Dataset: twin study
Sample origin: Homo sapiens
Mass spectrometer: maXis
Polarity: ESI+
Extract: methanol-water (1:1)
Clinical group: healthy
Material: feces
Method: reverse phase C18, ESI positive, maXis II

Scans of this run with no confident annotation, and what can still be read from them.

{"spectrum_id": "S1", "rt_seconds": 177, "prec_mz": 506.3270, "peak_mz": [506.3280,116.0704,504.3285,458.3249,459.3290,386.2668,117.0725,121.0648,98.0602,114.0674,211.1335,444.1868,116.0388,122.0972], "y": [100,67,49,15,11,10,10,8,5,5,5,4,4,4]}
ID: Neutral losses: CH4S to 458.3249. By mass alone: 122.0972 C8H12N+, 121.0648 C8H9O+, 116.0704 C5H10NO2+, 98.0602 C5H8NO+. No confident formula. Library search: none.

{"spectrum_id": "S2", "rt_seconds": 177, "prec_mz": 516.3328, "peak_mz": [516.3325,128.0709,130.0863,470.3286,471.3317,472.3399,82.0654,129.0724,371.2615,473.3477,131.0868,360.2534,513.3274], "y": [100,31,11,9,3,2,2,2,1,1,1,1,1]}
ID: Tentative composition C30H46NO6+. A better scan would help confirm this.
Annotated peaks: m/z 82.0654 C5H8N+ | m/z 128.0709 C6H10NO2+ | m/z 130.0863 C6H12NO2+ | m/z 470.3286 C29H44NO4+ | m/z 472.3399 C29H46NO4+ | m/z 516.3325 C30H46NO6+ precursor

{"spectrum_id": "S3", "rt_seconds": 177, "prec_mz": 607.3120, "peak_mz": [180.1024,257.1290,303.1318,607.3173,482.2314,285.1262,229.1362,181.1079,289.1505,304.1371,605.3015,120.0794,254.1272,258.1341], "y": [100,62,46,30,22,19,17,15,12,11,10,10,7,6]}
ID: Likely formula C33H42N4O7 ([M+H]+, ion C33H43N4O7+). A better scan would help confirm this.
Annotated peaks: m/z 180.1024 C10H14NO2+ | m/z 254.1272 C15H16N3O+ | m/z 257.1290 C15H17N2O2+ | m/z 285.1262 C21H17O+ | m/z 289.1505 C11H21N4O5+ | m/z 303.1318 C13H21NO7+• | m/z 482.2314 C31H32NO4+ | m/z 607.3173 C33H43N4O7+ precursor

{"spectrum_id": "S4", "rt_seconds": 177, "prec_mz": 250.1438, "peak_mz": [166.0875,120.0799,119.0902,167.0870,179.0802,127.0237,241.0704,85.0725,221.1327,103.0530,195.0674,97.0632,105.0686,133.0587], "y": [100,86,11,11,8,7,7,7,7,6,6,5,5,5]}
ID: Composition C14H20NO3+; not identified further. A better scan would help confirm this.

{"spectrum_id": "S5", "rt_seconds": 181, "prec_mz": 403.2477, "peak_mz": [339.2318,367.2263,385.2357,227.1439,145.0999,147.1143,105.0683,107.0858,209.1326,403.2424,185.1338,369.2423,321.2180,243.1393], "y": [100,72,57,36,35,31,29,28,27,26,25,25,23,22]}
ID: Composition C24H35O5+; not identified further.

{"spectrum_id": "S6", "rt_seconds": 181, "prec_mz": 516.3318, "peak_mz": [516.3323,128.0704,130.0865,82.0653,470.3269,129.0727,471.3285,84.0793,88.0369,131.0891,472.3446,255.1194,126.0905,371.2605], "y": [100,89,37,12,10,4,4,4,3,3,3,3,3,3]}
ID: Tentative composition C30H46NO6+. A better scan would help confirm this.
Annotated peaks: m/z 82.0653 C5H8N+ | m/z 128.0704 C6H10NO2+ | m/z 130.0865 C6H12NO2+ | m/z 470.3269 C29H44NO4+

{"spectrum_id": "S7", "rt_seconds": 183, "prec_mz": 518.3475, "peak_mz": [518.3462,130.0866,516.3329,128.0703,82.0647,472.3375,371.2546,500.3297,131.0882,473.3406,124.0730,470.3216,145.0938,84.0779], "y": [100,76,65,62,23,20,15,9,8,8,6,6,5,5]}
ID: Tentative composition C30H48NO6+. A better scan would help confirm this.
Annotated peaks: m/z 82.0647 C5H8N+ | m/z 128.0703 C6H10NO2+ | m/z 130.0866 C6H12NO2+ | m/z 518.3462 C30H48NO6+ precursor

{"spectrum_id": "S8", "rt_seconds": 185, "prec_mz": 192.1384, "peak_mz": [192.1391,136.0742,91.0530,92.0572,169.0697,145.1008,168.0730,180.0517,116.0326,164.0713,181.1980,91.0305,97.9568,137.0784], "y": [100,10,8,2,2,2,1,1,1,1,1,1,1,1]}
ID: Tentative composition C12H18NO+.

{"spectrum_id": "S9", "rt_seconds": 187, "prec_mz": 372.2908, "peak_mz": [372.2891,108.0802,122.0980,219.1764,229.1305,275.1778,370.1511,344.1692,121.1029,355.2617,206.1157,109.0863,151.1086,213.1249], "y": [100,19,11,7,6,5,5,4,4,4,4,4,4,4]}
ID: By mass alone: 108.0802 C7H10N+. No confident formula. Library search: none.

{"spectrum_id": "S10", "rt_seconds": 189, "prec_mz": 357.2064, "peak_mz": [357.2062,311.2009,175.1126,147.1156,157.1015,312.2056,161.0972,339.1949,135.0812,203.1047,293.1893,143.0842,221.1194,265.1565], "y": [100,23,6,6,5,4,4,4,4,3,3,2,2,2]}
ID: Likely formula C22H28O4 ([M+H]+, ion C22H29O4+). A better scan would help confirm this.
Annotated peaks: m/z 135.0812 C9H11O+ | m/z 157.1015 C12H13+ | m/z 293.1893 C21H25O+ | m/z 311.2009 C21H27O2+ | m/z 339.1949 C22H27O3+ | m/z 357.2062 C22H29O4+ precursor
Structure candidates for C22H28O4 [M+H]+, most likely first: CC(C(=O)O)C1CCC2C3CCC4=CC(=O)C=CC4(C)C3C(=O)CC12C, p=0.07 | CC1CC2C3CCC4=CC(=O)C=CC4(C)C3CCC2(C)C1C(=O)C(=O)O, p=0.05 | CC(C(=O)O)C1CCC2C3CCC4=CC(=O)C=CC4(C)C3CC(=O)C12C (in silico), p=0.04 | CC1CC2C3CCC4=CC(=O)C=CC4(C)C34OC4CC2(C)C1C(=O)CO, p=0.04 | other, p=0.80

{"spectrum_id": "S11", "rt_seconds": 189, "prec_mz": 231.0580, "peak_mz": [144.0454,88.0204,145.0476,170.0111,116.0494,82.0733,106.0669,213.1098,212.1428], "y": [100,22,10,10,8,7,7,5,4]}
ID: Tentative composition C12H11N2OS+. The call may need more than this one scan.

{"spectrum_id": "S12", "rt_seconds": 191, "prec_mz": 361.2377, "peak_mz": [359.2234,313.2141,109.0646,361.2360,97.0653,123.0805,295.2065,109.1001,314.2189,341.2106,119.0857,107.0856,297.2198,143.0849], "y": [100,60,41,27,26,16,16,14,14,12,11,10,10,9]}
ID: Likely formula C22H32O4 ([M+H]+, ion C22H33O4+).

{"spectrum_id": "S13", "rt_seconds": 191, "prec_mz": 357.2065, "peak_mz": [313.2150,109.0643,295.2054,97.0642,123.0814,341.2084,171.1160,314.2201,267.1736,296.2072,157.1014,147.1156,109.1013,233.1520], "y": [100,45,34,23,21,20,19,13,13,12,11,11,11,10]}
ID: Likely formula C22H28O4 ([M+H]+, ion C22H29O4+).
Annotated peaks: m/z 97.0642 C6H9O+ | m/z 109.0643 C7H9O+ | m/z 109.1013 C8H13+ | m/z 157.1014 C12H13+ | m/z 171.1160 C13H15+ | m/z 267.1736 C19H23O+ | m/z 295.2054 C21H27O+ | m/z 313.2150 C21H29O2+

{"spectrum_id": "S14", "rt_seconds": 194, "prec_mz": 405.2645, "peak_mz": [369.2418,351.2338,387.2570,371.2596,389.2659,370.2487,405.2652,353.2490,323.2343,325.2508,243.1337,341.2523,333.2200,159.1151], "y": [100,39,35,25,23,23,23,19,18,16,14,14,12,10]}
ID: Likely formula C24H36O5 ([M+H]+, ion C24H37O5+).

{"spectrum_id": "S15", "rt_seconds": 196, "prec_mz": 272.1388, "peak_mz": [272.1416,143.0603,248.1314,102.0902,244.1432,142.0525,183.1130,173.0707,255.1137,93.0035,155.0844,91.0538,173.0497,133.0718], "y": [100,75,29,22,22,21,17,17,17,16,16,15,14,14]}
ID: Neutral losses: CO to 244.1432. By mass alone: 143.0603 C9H7N2+, 91.0538 C7H7+. Often a marker: 91.0538 (benzyl or tropylium); isomers are possible. No confident formula. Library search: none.

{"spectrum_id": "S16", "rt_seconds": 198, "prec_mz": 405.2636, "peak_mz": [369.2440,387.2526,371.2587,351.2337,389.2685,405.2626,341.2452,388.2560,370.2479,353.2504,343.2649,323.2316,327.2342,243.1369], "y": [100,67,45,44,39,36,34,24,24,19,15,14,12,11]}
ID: Composition C24H37O5+; not identified further. A better scan would help confirm this.

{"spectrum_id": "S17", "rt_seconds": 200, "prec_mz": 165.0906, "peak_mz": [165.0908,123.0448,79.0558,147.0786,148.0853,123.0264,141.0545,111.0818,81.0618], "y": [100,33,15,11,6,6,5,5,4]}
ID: Composition C10H13O2+; not identified further. A better scan would help confirm this.

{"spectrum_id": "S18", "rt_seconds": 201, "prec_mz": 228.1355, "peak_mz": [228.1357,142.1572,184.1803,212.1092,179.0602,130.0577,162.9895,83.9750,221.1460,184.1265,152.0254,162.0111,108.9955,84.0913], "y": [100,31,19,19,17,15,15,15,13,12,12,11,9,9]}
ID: Composition C13H19NNaO+; not identified further. This ion alone may not settle the call. Much of the strong signal is not assigned to this ion.

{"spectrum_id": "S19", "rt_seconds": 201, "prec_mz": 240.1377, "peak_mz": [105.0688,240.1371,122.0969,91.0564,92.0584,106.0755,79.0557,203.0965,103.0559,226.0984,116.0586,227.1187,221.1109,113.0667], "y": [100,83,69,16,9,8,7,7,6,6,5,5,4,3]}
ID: Likely formula C16H17NO ([M+H]+, ion C16H18NO+). A better scan would help confirm this.
Annotated peaks: m/z 105.0688 C8H9+ | m/z 122.0969 C8H12N+ | m/z 240.1371 C16H18NO+ precursor
Structure candidates for C16H17NO [M+H]+, most likely first: 2-phenyl-N-(2-phenylethyl)acetamide, O=C(Cc1ccccc1)NCCc1ccccc1, p=0.13 | other, p=0.87

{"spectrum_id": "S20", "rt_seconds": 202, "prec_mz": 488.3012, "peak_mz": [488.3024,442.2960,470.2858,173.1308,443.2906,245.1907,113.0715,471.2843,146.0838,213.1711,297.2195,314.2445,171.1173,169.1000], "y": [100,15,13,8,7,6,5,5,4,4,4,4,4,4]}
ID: Tentative composition C28H42NO6+.

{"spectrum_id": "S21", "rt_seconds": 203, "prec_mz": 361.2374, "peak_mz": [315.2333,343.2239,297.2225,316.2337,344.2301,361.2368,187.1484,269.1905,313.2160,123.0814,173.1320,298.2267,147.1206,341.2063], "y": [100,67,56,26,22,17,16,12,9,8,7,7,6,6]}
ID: Likely formula C22H32O4 ([M+H]+, ion C22H33O4+). A better scan would help confirm this.
Annotated peaks: m/z 173.1320 C13H17+ | m/z 187.1484 C14H19+ | m/z 269.1905 C19H25O+ | m/z 297.2225 C21H29O+ | m/z 313.2160 C21H29O2+ | m/z 315.2333 C21H31O2+ | m/z 361.2368 C22H33O4+ precursor
Structure candidates for C22H32O4 [M+H]+, most likely first: CC(C(=O)O)C1CCC2C3CCC4CC5CCC4(C)C3(O5)C(=O)CC12C, p=0.10 | 9alpha-hydroxy-3-oxo-23,24-bisnorchol-4-en-22-oate, CC(C(=O)O)C1CCC2C3CCC4=CC(=O)CCC4(C)C3(O)CCC12C, p=0.05 | other, p=0.85

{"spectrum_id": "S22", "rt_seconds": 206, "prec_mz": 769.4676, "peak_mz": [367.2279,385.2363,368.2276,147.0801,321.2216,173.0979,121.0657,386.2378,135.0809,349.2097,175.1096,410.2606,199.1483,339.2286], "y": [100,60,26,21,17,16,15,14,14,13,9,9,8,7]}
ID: Tentative composition C48H65O8+.
Annotated peaks: m/z 135.0809 C9H11O+ | m/z 147.0801 C10H11O+ | m/z 199.1483 C15H19+ | m/z 321.2216 C23H29O+ | m/z 367.2279 C24H31O3+ | m/z 385.2363 C24H33O4+

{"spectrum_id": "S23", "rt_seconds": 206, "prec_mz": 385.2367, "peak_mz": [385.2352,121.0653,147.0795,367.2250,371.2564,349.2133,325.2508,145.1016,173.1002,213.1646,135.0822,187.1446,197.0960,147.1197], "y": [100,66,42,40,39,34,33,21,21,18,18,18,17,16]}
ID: Composition C24H33O4+; not identified further.

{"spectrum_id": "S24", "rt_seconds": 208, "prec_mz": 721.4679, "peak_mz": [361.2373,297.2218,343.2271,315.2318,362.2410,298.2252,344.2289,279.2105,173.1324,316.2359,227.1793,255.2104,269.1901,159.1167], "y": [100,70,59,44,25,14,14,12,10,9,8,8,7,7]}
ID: Tentative composition C44H65O8+.
Annotated peaks: m/z 159.1167 C12H15+ | m/z 173.1324 C13H17+ | m/z 227.1793 C17H23+ | m/z 255.2104 C19H27+ | m/z 269.1901 C19H25O+ | m/z 279.2105 C21H27+ | m/z 297.2218 C21H29O+ | m/z 315.2318 C21H31O2+ | m/z 343.2271 C22H31O3+ | m/z 361.2373 C22H33O4+

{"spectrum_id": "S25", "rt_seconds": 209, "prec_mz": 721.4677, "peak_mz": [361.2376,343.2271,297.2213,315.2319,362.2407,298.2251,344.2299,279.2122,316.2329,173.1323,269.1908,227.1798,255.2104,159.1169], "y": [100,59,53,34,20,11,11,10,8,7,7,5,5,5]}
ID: Tentative composition C44H65O8+.
Annotated peaks: m/z 159.1169 C12H15+ | m/z 173.1323 C13H17+ | m/z 227.1798 C17H23+ | m/z 255.2104 C19H27+ | m/z 269.1908 C19H25O+ | m/z 297.2213 C21H29O+ | m/z 315.2319 C21H31O2+ | m/z 343.2271 C22H31O3+ | m/z 361.2376 C22H33O4+

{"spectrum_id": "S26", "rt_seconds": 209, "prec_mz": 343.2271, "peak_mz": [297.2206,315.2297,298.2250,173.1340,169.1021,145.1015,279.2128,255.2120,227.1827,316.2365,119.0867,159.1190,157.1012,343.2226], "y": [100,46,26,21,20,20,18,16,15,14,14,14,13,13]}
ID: Composition C22H31O3+; not identified further. This ion alone may not settle the call.

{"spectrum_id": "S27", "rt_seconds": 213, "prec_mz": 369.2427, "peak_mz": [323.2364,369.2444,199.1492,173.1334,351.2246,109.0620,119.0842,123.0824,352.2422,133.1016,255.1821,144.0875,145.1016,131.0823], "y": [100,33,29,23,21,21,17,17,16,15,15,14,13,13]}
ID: Tentative composition C24H33O3+.

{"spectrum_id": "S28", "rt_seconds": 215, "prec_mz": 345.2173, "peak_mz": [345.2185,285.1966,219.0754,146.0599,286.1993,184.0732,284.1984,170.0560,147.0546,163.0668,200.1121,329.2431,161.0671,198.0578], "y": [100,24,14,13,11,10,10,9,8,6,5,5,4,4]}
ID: Neutral losses: C2H4O2 to 285.1966. No confident formula. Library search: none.

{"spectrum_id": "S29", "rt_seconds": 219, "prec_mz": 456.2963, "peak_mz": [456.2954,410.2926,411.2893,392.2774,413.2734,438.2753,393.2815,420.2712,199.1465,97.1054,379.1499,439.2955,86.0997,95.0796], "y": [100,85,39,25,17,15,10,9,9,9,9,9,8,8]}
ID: No confident formula. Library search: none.
